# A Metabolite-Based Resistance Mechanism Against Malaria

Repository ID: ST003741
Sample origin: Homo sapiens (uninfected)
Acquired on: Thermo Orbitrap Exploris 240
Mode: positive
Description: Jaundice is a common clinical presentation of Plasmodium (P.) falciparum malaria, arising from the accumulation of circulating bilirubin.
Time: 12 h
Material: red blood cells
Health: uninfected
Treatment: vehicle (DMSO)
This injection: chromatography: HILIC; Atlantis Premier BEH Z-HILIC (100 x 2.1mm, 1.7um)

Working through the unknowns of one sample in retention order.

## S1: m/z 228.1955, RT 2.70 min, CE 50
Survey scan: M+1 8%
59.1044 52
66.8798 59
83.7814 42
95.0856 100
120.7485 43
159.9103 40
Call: Composition C13H26NO2+; not identified further. This scan alone may not settle the call.

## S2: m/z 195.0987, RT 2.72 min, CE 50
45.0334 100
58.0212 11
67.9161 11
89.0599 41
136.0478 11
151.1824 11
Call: Small ions: 89.0599 C4H9O2+, 45.0334 C2H5O+. Often a marker: 89.0599 (polyethylene glycol unit); isomers are possible. Tentative formulas, best first: C9H16NaO3+ 0.09. The spectrum may be mixed.

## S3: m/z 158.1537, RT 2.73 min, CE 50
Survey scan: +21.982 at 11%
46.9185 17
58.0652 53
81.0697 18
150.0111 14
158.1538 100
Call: C9H20NO+; most likely C9H19NO as [M+H]+. No structure assigned.
Fragment ions: 58.0652 C3H8N+ | 81.0697 C6H9+ loss of C3H11NO | 158.1538 precursor
Candidates for C9H19NO [M+H]+, with the chance of each: 2,2,6,6-Tetramethyl-4-piperidinol, CC1(C)CC(O)CC(C)(C)N1 (40%) | other (60%)

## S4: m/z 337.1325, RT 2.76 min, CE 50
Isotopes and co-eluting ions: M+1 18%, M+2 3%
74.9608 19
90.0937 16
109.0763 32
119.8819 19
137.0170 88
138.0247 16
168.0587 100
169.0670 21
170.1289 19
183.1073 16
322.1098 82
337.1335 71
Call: Best ion formula, uncertain: C15H21N4O3S+.
Fragment ions: 109.0763 C6H9N2+ | 137.0170 C6H5N2S+ | 138.0247 C6H6N2S+• | 168.0587 C7H10N3S+ | 170.1289 C8H16N3O+ | 322.1098 C14H18N4O3S+• | 337.1335 precursor

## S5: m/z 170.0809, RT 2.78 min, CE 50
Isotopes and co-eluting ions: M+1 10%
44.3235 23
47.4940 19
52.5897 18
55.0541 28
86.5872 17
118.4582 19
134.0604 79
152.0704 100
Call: C8H12NO3+; most likely C8H11NO3 as [M+H]+. No structure assigned.
Fragment ions: 55.0541 C4H7+ | 134.0604 C8H8NO+ loss of 2 H2O | 152.0704 C8H10NO2+ loss of H2O
Candidates for C8H11NO3 [M+H]+, with the chance of each: pyridoxine, Cc1ncc(CO)c(CO)c1O (43%) | 4-[(2R)-3,6-dihydro-2H-pyran-2-yl]-1,3-oxazolidin-2-one, O=C1NC(C2CC=CCO2)CO1 (4%) | other (53%)

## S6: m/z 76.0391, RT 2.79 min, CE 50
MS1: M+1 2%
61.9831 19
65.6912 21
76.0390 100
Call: Best ion formula, uncertain: C2H6NO2+. This scan alone may not settle the call.

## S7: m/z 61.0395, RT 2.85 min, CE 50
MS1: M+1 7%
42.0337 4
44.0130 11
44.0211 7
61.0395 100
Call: [M+H]+ of CH4N2O, probably Urea, NC(N)=O. Class: Organic carbonic acids and derivatives.
Fragment ions: 44.0130 CH2NO+ loss of NH3 | 61.0395 precursor
Candidates for CH4N2O [M+H]+, with the chance of each: Urea, NC(N)=O (79%) | other (21%)

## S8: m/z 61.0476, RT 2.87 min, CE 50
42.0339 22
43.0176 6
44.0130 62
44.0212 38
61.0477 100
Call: [M+H]+ of C2H5NO, probably Acetamide, CC(N)=O. What was isolated is the M+1 isotope of that ion. The spectrum may be mixed.

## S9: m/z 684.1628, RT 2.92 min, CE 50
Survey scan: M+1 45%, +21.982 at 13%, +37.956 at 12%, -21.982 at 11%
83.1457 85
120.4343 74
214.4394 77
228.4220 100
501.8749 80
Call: Likely siloxane background ion. This scan alone may not settle the call.

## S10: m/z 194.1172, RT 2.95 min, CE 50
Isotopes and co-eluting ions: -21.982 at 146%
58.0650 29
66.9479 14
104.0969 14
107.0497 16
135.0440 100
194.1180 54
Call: Mass differences fit C3H9N to 135.0440. Small ions: 58.0650 C3H8N+.

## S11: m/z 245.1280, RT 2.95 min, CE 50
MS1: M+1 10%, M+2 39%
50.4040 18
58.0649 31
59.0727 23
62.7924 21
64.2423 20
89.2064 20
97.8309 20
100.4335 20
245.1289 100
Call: Composition C14H17N2O2+; not identified further.

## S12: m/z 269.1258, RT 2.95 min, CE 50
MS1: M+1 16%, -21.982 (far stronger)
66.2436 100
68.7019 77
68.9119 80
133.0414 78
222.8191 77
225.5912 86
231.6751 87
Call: Composition C14H18N2NaO2+; not identified further. This scan alone may not settle the call. Some main peaks are unassigned, so the spectrum may be mixed.

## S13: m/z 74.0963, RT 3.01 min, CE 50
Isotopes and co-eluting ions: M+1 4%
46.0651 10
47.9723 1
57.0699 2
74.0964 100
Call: Composition C4H12N+; not identified further. Class: Organonitrogen compounds. May be an in-source fragment.
Fragment ions: 46.0651 C2H8N+ loss of C2H4 | 57.0699 C4H9+ loss of NH3 | 74.0964 precursor

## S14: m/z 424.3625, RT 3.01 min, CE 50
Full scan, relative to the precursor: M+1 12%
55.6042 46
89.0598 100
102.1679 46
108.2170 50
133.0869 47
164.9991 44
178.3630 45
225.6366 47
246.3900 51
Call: Likely Laureth-5, CCCCCCCCCCCCOCCOCCOCCOCCOCCO or a close isomer (C22H46O6, [M+NH4]+). Some main peaks are unassigned, so the spectrum may be mixed.

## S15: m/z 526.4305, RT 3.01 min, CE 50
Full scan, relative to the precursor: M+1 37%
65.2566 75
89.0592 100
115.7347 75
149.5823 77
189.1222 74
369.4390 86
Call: Best ion formula, uncertain: C27H60NO8+. This scan alone may not settle the call. Some main peaks are unassigned, so the spectrum may be mixed.

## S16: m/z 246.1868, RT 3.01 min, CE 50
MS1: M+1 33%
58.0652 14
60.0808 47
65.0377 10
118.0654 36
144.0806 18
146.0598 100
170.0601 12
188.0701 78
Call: Small ions: 144.0806 C10H10N+, 118.0654 C8H8N+, 60.0808 C3H10N+, 58.0652 C3H8N+.

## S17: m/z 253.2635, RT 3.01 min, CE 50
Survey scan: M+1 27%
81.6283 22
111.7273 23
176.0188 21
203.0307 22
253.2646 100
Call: Best ion formula, uncertain: C16H33N2+. This scan alone may not settle the call.

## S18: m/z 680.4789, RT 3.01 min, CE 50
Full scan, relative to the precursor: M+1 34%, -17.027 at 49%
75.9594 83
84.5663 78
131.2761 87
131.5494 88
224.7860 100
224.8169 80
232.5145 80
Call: Best ion formula, uncertain: C42H67NO4P+. This ion alone may not settle the call. Some main peaks are unassigned, so the spectrum may be mixed.

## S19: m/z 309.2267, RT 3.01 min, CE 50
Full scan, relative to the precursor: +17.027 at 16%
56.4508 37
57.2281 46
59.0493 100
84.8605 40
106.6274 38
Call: Composition C15H33O6+; not identified further. This scan alone may not settle the call. Some main peaks are unassigned, so the spectrum may be mixed.
